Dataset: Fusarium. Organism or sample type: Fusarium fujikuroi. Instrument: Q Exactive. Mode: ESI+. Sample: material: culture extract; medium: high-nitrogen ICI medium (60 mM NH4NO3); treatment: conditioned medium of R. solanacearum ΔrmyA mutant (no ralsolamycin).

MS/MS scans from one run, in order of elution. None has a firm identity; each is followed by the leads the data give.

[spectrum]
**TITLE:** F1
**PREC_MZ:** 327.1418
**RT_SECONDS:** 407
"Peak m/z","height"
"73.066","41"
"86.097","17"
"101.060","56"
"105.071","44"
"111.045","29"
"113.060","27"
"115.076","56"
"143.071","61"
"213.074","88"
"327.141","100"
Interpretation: Fragments with one fitting formula: 105.071 C8H9+, 101.060 C5H9O2+, 86.097 C5H12N+, 73.066 C4H9O+. Often a marker: 86.097 (leucine or isoleucine immonium); isomers are possible.

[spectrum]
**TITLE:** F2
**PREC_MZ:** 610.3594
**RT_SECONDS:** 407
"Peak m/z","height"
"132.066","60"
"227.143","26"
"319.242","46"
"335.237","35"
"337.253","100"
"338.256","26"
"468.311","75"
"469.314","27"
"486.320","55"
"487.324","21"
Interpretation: Fragments with one fitting formula: 132.066 C5H10NO3+.

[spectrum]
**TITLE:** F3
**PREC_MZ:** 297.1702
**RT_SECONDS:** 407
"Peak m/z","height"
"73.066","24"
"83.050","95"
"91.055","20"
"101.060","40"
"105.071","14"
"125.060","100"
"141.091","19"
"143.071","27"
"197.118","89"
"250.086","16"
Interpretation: Candidate ion formulas, none certain: C16H25O5+ (82% of fragment height). If right, neutral C16H24O5, [M+H]+. If C16H25O5+: main product ions: 197.118 C11H17O3+, 141.091 C8H13O2+, 125.060 C7H9O2+, 105.071 C8H9+, 101.060 C5H9O2+, 91.055 C7H7+, 83.050 C5H7O+, 73.066 C4H9O+.

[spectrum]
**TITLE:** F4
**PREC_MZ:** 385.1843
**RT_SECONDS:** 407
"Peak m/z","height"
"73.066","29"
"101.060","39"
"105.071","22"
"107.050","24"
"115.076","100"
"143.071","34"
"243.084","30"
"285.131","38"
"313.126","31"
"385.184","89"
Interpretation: Fragments with one fitting formula: 105.071 C8H9+, 101.060 C5H9O2+, 73.066 C4H9O+. Candidate ion formulas, none certain: C17H30NaO8+ (97% of fragment height).

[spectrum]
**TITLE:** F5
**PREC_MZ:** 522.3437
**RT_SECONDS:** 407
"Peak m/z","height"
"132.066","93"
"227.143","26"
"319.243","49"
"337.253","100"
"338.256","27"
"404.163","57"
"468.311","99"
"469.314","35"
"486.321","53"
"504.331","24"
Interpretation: Ion formula probably C29H48NO7+. This ion alone may not settle the call. Estimated probability 0.67.
Peak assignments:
  132.066 = C5H10NO3+
  227.143 = C16H19O+
  468.311 = C29H42NO4+ (3 H2O lost)
  486.321 = C29H44NO5+ (2 H2O lost)
  504.331 = C29H46NO6+ (H2O lost)

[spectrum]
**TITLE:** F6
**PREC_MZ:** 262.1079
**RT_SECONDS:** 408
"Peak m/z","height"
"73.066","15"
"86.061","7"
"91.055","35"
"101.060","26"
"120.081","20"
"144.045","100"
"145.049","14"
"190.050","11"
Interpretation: Ion formula probably C14H16NO4+. This scan alone may not settle the call. Estimated probability 0.73.
Peak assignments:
  73.066 = C4H9O+
  86.061 = C4H8NO+
  91.055 = C7H7+
  101.060 = C5H9O2+
  120.081 = C8H10N+
  144.045 = C9H6NO+
  190.050 = C10H8NO3+ (C4H8O lost)

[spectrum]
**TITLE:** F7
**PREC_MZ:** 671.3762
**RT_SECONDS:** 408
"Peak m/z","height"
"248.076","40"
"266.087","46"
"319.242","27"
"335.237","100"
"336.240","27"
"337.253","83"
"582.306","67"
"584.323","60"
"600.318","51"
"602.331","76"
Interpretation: Unassigned.

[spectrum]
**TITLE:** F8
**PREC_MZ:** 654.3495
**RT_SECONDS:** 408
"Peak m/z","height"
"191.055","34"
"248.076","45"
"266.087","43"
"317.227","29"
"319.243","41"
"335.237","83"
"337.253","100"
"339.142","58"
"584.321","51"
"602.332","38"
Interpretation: No confident match or formula.
